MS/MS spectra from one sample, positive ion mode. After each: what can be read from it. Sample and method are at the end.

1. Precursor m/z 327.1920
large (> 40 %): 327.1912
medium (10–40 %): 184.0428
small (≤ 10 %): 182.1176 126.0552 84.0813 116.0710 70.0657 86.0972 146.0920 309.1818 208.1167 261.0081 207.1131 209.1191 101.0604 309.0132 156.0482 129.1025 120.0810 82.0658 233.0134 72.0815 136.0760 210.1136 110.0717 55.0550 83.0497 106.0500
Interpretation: Tentative composition C16H27N2O5+. The call may need more than this one scan. Confidence 0.57. Elutes at 118 s.
Assigned peaks: 327.1912: C16H27N2O5+ (precursor); 309.1818: C16H25N2O4+ (loss of H2O); 210.1136: C11H16NO3+ (loss of C5H11NO2); 207.1131: C11H15N2O2+ (loss of C5H12O3); 182.1176: C10H16NO2+ (loss of C6H11NO3); 136.0760: C8H10NO+ (loss of C8H17NO4); 129.1025: C6H13N2O+ (loss of C10H14O4); 126.0552: C6H8NO2+; 120.0810: C8H10N+; 116.0710: C5H10NO2+; 106.0500: C3H8NO3+; 101.0604: C5H9O2+; 86.0972: C5H12N+; 84.0813: C5H10N+; 83.0497: C5H7O+; 82.0658: C5H8N+; 72.0815: C4H10N+; 70.0657: C4H8N+; 55.0550: C4H7+
Chance of each structure for C16H26N2O5 [M+H]+: 23% CC(C)(C)OC(=O)N1CCCC(C(=O)N2CCCC2C(=O)O)C1; 77% none of these

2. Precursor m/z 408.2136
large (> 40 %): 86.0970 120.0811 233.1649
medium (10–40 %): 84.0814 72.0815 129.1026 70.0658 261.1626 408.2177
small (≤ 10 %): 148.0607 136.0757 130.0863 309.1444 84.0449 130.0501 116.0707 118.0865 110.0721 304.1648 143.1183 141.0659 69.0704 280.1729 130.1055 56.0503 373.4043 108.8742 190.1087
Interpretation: Likely formula C20H29N3O6 ([M+H]+, ion C20H30N3O6+). Confidence 0.96. Elutes at 128 s.
Assigned peaks: 408.2177: C20H30N3O6+ (precursor); 309.1444: C15H21N2O5+ (loss of C5H9NO); 233.1649: C14H21N2O+ (loss of C6H9NO5); 148.0607: C5H10NO4+; 136.0757: C8H10NO+; 130.0863: C6H12NO2+; 129.1026: C6H13N2O+; 120.0811: C8H10N+; 86.0970: C5H12N+; 84.0814: C5H10N+; 84.0449: C4H6NO+; 72.0815: C4H10N+; 70.0658: C4H8N+
Chance of each structure for C20H29N3O6 [M+H]+: 28% Leu-Phe-Glu, CC(C)CC(N)C(=O)NC(Cc1ccccc1)C(=O)NC(CCC(=O)O)C(=O)O; 17% Ile-Phe-Glu, CCC(C)C(N)C(=O)NC(Cc1ccccc1)C(=O)NC(CCC(=O)O)C(=O)O; 55% none of these

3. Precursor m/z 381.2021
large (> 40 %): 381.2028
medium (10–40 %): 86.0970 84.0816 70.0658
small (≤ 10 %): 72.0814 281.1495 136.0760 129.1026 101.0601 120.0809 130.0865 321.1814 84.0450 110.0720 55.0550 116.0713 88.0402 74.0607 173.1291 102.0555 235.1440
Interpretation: Neutral losses: C2H4O2 to 321.1814, C6H10O4 to 235.1440. Formula candidates: C19H29N2O6+, score 0.50. Assuming C19H29N2O6+: assigned ions: 321.1814 C17H25N2O4+, 235.1440 C13H19N2O2+, 173.1291 C8H17N2O2+, 136.0760 C8H10NO+, 130.0865 C6H12NO2+, 129.1026 C6H13N2O+, 120.0809 C8H10N+, 116.0713 C5H10NO2+, 102.0555 C4H8NO2+, 101.0601 C5H9O2+, 88.0402 C3H6NO2+, 86.0970 C5H12N+, 84.0816 C5H10N+, 84.0450 C4H6NO+, 74.0607 C3H8NO+, 72.0814 C4H10N+, 70.0658 C4H8N+, 55.0550 C4H7+. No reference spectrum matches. Elutes at 128 s.

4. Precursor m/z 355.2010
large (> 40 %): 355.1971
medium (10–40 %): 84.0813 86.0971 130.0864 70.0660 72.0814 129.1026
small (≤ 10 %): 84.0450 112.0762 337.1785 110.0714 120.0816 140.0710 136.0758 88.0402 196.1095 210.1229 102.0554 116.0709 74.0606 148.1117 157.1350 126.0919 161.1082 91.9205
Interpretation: Fragments with one fitting formula: 161.1082 C10H13N2+, 140.0710 C7H10NO2+, 136.0758 C8H10NO+, 130.0864 C6H12NO2+, 129.1026 C6H13N2O+, 126.0919 C7H12NO+, 120.0816 C8H10N+, 116.0709 C5H10NO2+, 112.0762 C6H10NO+, 110.0714 C5H8N3+, 102.0554 C4H8NO2+, 86.0971 C5H12N+, 84.0813 C5H10N+, 84.0450 C4H6NO+, 74.0606 C3H8NO+, 72.0814 C4H10N+, 70.0660 C4H8N+. Often a marker: 120.0816 (phenylalanine immonium), 110.0714 (histidine immonium), 86.0971 (leucine or isoleucine immonium); isomers are possible. Formula candidates: C21H27N2O3+, score 0.20. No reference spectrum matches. Elutes at 123 s.

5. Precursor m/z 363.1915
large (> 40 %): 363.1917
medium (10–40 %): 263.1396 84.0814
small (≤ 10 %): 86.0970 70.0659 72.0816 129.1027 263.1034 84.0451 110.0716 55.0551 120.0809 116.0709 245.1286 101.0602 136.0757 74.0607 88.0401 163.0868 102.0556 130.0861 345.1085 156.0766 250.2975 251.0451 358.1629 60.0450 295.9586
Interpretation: Likely formula C19H26N2O5 ([M+H]+, ion C19H27N2O5+). A better scan would help confirm this. Confidence 0.80. Elutes at 129 s.
Assigned peaks: 363.1917: C19H27N2O5+ (precursor); 263.1396: C14H19N2O3+ (loss of C5H8O2); 263.1034: C13H15N2O4+ (loss of C6H12O); 245.1286: C14H17N2O2+ (loss of C5H10O3); 163.0868: C9H11N2O+; 136.0757: C8H10NO+; 130.0861: C6H12NO2+; 129.1027: C6H13N2O+; 120.0809: C8H10N+; 116.0709: C5H10NO2+; 102.0556: C4H8NO2+; 101.0602: C5H9O2+; 88.0401: C3H6NO2+; 86.0970: C5H12N+; 84.0814: C5H10N+; 84.0451: C4H6NO+; 74.0607: C3H8NO+; 72.0816: C4H10N+; 70.0659: C4H8N+; 60.0450: C2H6NO+; 55.0551: C4H7+

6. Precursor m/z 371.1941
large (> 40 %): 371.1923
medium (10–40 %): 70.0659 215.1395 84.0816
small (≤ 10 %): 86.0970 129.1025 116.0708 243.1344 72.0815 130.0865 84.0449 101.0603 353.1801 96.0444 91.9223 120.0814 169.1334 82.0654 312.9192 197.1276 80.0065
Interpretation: Fragments with one fitting formula: 130.0865 C6H12NO2+, 129.1025 C6H13N2O+, 120.0814 C8H10N+, 116.0708 C5H10NO2+, 101.0603 C5H9O2+, 96.0444 C5H6NO+, 86.0970 C5H12N+, 84.0816 C5H10N+, 84.0449 C4H6NO+, 82.0654 C5H8N+, 72.0815 C4H10N+, 70.0659 C4H8N+. Often a marker: 86.0970 (leucine or isoleucine immonium), 84.0816 (lysine or pipecolate immonium), 84.0449 (glutamate or glutamine fragment); isomers are possible. Formula candidates: C19H28N2NaO4+, score 0.11. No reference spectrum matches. Elutes at 120 s.

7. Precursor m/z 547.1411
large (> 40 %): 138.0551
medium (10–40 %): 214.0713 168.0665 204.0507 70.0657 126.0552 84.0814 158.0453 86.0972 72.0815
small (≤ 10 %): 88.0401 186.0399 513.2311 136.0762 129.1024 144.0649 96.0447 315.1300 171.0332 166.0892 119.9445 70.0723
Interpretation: Fragments with one fitting formula: 168.0665 C8H10NO3+, 158.0453 C6H8NO4+, 138.0551 C7H8NO2+, 136.0762 C8H10NO+, 129.1024 C6H13N2O+, 126.0552 C6H8NO2+, 96.0447 C5H6NO+, 88.0401 C3H6NO2+, 86.0972 C5H12N+, 84.0814 C5H10N+, 72.0815 C4H10N+, 70.0657 C4H8N+. No confident formula. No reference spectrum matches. Elutes at 120 s.

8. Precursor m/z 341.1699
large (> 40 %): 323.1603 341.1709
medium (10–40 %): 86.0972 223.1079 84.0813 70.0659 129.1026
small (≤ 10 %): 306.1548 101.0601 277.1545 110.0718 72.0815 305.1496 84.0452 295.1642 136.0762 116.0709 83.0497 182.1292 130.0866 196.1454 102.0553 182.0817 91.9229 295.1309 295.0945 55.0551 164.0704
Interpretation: Tentative composition C16H25N2O6+. A better scan would help confirm this. Confidence 0.74. Elutes at 121 s.
Assigned peaks: 341.1709: C16H25N2O6+ (precursor); 323.1603: C16H23N2O5+ (loss of H2O); 305.1496: C16H21N2O4+ (loss of 2 H2O); 295.1309: C14H19N2O5+ (loss of C2H6O); 223.1079: C11H15N2O3+ (loss of C5H10O3); 182.0817: C9H12NO3+ (loss of C7H13NO3); 164.0704: C9H10NO2+ (loss of C7H15NO4); 136.0762: C8H10NO+; 130.0866: C6H12NO2+; 129.1026: C6H13N2O+; 116.0709: C5H10NO2+; 102.0553: C4H8NO2+; 101.0601: C5H9O2+; 86.0972: C5H12N+; 84.0813: C5H10N+; 84.0452: C4H6NO+; 83.0497: C5H7O+; 72.0815: C4H10N+; 70.0659: C4H8N+; 55.0551: C4H7+

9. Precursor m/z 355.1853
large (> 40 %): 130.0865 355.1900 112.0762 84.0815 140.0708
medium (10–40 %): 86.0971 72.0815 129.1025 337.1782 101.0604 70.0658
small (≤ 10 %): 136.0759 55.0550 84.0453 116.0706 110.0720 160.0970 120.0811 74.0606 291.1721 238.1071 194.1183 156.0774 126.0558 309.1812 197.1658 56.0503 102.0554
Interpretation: Formula candidates: C17H27N2O6+, score 0.79. The first would be C17H26N2O6 as [M+H]+. Assuming C17H27N2O6+: fragment formulas: 337.1782 C17H25N2O5+, 160.0970 C7H14NO3+, 140.0708 C7H10NO2+, 136.0759 C8H10NO+, 130.0865 C6H12NO2+, 129.1025 C6H13N2O+, 120.0811 C8H10N+, 116.0706 C5H10NO2+, 112.0762 C6H10NO+, 101.0604 C5H9O2+, 86.0971 C5H12N+, 84.0815 C5H10N+, 84.0453 C4H6NO+, 72.0815 C4H10N+, 70.0658 C4H8N+, 55.0550 C4H7+. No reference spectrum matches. Elutes at 127 s.

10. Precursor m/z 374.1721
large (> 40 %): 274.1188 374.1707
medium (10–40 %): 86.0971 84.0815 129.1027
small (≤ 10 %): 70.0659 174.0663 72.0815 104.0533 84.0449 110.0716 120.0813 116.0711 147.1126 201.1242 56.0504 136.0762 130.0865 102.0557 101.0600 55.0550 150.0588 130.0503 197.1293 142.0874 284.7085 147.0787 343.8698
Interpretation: Fragments with one fitting formula: 129.1027 C6H13N2O+, 86.0971 C5H12N+, 84.0815 C5H10N+, 72.0815 C4H10N+, 70.0659 C4H8N+. Often a marker: 86.0971 (leucine or isoleucine immonium); isomers are possible. Formula candidates: C19H24N3O5+, score 0.10. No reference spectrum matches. Elutes at 126 s.

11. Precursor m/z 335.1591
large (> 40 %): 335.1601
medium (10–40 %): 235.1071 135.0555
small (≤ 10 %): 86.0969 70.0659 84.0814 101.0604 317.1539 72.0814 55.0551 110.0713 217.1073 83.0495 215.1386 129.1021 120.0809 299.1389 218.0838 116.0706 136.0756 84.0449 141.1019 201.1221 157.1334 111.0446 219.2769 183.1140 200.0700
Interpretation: Neutral losses: 2 H2O to 299.1389. Fragments with one fitting formula: 120.0809 C8H10N+, 116.0706 C5H10NO2+, 111.0446 C6H7O2+, 110.0713 C5H8N3+, 101.0604 C5H9O2+, 86.0969 C5H12N+, 84.0814 C5H10N+, 84.0449 C4H6NO+, 83.0495 C5H7O+, 72.0814 C4H10N+, 70.0659 C4H8N+. Often a marker: 120.0809 (phenylalanine immonium), 110.0713 (histidine immonium), 86.0969 (leucine or isoleucine immonium); isomers are possible. No confident formula. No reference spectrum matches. Elutes at 127 s.

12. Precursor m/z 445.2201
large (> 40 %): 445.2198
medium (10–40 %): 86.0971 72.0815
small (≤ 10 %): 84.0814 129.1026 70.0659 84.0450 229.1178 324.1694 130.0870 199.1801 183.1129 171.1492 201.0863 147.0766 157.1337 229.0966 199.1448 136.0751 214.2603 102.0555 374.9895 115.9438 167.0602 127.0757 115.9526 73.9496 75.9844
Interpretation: Fragments with one fitting formula: 157.1337 C8H17N2O+, 147.0766 C5H11N2O3+, 130.0870 C6H12NO2+, 129.1026 C6H13N2O+, 127.0757 C7H11O2+, 102.0555 C4H8NO2+, 86.0971 C5H12N+, 84.0814 C5H10N+, 84.0450 C4H6NO+, 72.0815 C4H10N+, 70.0659 C4H8N+. Often a marker: 86.0971 (leucine or isoleucine immonium), 84.0814 (lysine or pipecolate immonium), 84.0450 (glutamate or glutamine fragment); isomers are possible. Formula candidates: C21H29N6O5+, score 0.11. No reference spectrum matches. Elutes at 127 s.

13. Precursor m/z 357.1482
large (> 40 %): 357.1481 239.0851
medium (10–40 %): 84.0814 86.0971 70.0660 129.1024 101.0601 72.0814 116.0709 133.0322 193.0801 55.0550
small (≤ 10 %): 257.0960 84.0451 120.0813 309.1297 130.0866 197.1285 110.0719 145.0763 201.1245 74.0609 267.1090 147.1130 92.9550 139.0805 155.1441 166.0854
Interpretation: Fragments with one fitting formula: 155.1441 C10H19O+, 147.1130 C6H15N2O2+, 145.0763 C9H9N2+, 130.0866 C6H12NO2+, 129.1024 C6H13N2O+, 120.0813 C8H10N+, 116.0709 C5H10NO2+, 110.0719 C5H8N3+, 101.0601 C5H9O2+, 86.0971 C5H12N+, 84.0814 C5H10N+, 84.0451 C4H6NO+, 74.0609 C3H8NO+, 72.0814 C4H10N+. Often a marker: 86.0971 (leucine or isoleucine immonium), 84.0814 (lysine or pipecolate immonium); isomers are possible. Formula candidates: C16H25N2O5S+, score 0.45. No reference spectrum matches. Elutes at 127 s.

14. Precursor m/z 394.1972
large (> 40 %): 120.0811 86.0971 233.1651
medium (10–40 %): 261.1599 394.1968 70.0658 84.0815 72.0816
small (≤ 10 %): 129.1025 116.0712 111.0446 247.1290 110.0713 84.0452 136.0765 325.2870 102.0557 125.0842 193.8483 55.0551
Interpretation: Tentatively Ile-Phe-Asp, CCC(C)C(N)C(=O)NC(Cc1ccccc1)C(=O)NC(CC(=O)O)C(=O)O or a related isomer (C19H27N3O6, [M+H]+). Confidence 0.51. Elutes at 122 s.
Assigned peaks: 394.1968: C19H28N3O6+ (precursor); 261.1599: C15H21N2O2+ (loss of C4H7NO4); 247.1290: C10H19N2O5+ (loss of C9H9NO); 233.1651: C14H21N2O+ (loss of C5H7NO5); 129.1025: C6H13N2O+; 120.0811: C8H10N+; 116.0712: C5H10NO2+; 111.0446: C6H7O2+; 110.0713: C5H8N3+; 86.0971: C5H12N+; 84.0815: C5H10N+; 72.0816: C4H10N+; 70.0658: C4H8N+
Chance of each structure for C19H27N3O6 [M+H]+: 51% Ile-Phe-Asp, CCC(C)C(N)C(=O)NC(Cc1ccccc1)C(=O)NC(CC(=O)O)C(=O)O; 9% Leu-Phe-Asp, CC(C)CC(N)C(=O)NC(Cc1ccccc1)C(=O)NC(CC(=O)O)C(=O)O; 40% none of these

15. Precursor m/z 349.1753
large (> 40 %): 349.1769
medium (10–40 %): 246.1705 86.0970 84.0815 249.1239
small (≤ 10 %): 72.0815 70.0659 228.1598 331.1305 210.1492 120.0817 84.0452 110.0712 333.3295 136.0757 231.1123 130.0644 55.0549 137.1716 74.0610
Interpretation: Tentative composition C18H25N2O5+. A better scan would help confirm this. Confidence 0.81. Elutes at 119 s.
Assigned peaks: 349.1769: C18H25N2O5+ (precursor); 249.1239: C13H17N2O3+ (loss of C5H8O2); 228.1598: C12H22NO3+ (loss of C6H3NO2); 210.1492: C12H20NO2+ (loss of C6H5NO3); 136.0757: C8H10NO+; 120.0817: C8H10N+; 86.0970: C5H12N+; 84.0815: C5H10N+; 84.0452: C4H6NO+; 74.0610: C3H8NO+; 72.0815: C4H10N+; 70.0659: C4H8N+; 55.0549: C4H7+

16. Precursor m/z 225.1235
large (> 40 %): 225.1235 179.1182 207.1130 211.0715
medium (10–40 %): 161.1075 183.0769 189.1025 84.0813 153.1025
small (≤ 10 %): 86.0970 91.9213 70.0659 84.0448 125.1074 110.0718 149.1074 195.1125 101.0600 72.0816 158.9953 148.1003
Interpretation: Likely formula C11H16N2O3 ([M+H]+, ion C11H17N2O3+). Confidence 0.78. Elutes at 124 s.
Assigned peaks: 225.1235: C11H17N2O3+ (precursor); 207.1130: C11H15N2O2+ (loss of H2O); 195.1125: C10H15N2O2+ (loss of CH2O); 189.1025: C11H13N2O+ (loss of 2 H2O); 183.0769: C8H11N2O3+ (loss of C3H6); 179.1182: C10H15N2O+ (loss of CH2O2); 161.1075: C10H13N2+ (loss of CH2O2 + H2O); 153.1025: C8H13N2O+ (loss of C3H4O2); 149.1074: C9H13N2+ (loss of C2H4O3); 125.1074: C7H13N2+ (loss of C4H4O3); 101.0600: C5H9O2+ (loss of C6H8N2O); 86.0970: C5H12N+ (loss of C6H5NO3); 84.0813: C5H10N+ (loss of C6H7NO3); 84.0448: C4H6NO+ (loss of C7H11NO2); 72.0816: C4H10N+ (loss of C7H7NO3); 70.0659: C4H8N+ (loss of C7H9NO3)

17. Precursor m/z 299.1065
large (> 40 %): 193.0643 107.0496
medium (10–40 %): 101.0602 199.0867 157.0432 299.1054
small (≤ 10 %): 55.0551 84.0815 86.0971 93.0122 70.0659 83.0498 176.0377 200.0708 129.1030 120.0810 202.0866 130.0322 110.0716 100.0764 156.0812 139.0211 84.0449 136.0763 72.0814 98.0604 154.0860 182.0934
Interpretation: Likely formula C13H18N2O4S ([M+H]+, ion C13H19N2O4S+). Confidence 0.76. Elutes at 121 s.
Assigned peaks: 299.1054: C13H19N2O4S+ (precursor); 199.0867: C12H11N2O+ (loss of CH8O3S); 193.0643: C6H13N2O3S+ (loss of C7H6O); 157.0432: C6H9N2OS+ (loss of C7H10O3); 107.0496: C7H7O+ (loss of C6H12N2O3S); 101.0602: C5H9O2+ (loss of C8H10N2O2S); 86.0971: C5H12N+; 84.0815: C5H10N+; 70.0659: C4H8N+; 55.0551: C4H7+

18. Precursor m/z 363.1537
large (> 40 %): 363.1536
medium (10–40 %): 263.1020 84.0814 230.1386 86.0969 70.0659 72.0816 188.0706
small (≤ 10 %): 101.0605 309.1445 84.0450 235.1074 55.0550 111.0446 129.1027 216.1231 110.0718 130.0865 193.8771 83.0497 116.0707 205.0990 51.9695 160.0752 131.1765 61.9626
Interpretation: Neutral losses: C8H13NO5 to 160.0752. Fragments with one fitting formula: 130.0865 C6H12NO2+, 129.1027 C6H13N2O+, 116.0707 C5H10NO2+, 111.0446 C6H7O2+, 110.0718 C5H8N3+, 101.0605 C5H9O2+, 86.0969 C5H12N+, 84.0814 C5H10N+, 84.0450 C4H6NO+, 83.0497 C5H7O+, 72.0816 C4H10N+, 70.0659 C4H8N+, 55.0550 C4H7+. Often a marker: 110.0718 (histidine immonium), 86.0969 (leucine or isoleucine immonium), 84.0814 (lysine or pipecolate immonium); isomers are possible. No confident formula. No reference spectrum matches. Elutes at 118 s.

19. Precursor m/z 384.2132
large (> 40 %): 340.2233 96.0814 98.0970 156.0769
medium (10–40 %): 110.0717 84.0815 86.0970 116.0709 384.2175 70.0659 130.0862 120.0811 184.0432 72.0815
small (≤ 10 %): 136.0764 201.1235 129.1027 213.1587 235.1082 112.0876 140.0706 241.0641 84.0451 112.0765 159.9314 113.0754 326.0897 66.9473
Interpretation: Tentative composition C18H30N3O6+. Another ion of the same compound would help confirm this. Confidence 0.90. Elutes at 123 s.
Assigned peaks: 384.2175: C18H30N3O6+ (precursor); 340.2233: C17H30N3O4+ (loss of CO2); 235.1082: C12H15N2O3+ (loss of C6H15NO3); 201.1235: C9H17N2O3+ (loss of C9H13NO3); 156.0769: C6H10N3O2+; 140.0706: C7H10NO2+; 136.0764: C8H10NO+; 130.0862: C6H12NO2+; 129.1027: C6H13N2O+; 120.0811: C8H10N+; 116.0709: C5H10NO2+; 112.0876: C5H10N3+; 110.0717: C5H8N3+; 98.0970: C6H12N+; 96.0814: C6H10N+; 86.0970: C5H12N+; 84.0815: C5H10N+; 84.0451: C4H6NO+; 72.0815: C4H10N+; 70.0659: C4H8N+

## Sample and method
Source: Homo sapiens
Mass spectrometer: Q Exactive
Study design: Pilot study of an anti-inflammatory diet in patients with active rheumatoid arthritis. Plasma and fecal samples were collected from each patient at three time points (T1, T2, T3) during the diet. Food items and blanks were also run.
Material: feces
Extract: methanol-water (1:1)
Clinical group: rheumatoid arthritis
Treatment: anti-inflammatory diet
Time: visit T1
Method: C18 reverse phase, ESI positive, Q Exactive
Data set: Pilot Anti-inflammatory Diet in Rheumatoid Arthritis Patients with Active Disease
Keywords: rheumatoid arthritis, diet
